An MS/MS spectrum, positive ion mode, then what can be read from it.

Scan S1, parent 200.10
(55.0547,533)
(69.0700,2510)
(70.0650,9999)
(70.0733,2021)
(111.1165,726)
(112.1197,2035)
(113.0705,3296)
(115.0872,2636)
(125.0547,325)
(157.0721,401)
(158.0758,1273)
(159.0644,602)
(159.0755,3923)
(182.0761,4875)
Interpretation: Small ions: 70.0650 C4H8N+. It comes off at 9.9 min.

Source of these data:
Species: Homo sapiens
Instrument: Q Exactive
Sample: smoking: ExSmoker; clinical group: resistant hypertension patients; method: pHILIC, Q Exactive, positive mode MS/MS; material: urine; extract: chloroform/methanol/water (1:3:1)
Project: Urine LC-MS/MS data used for Antihypertensive Drug Screening Validation Study
Repository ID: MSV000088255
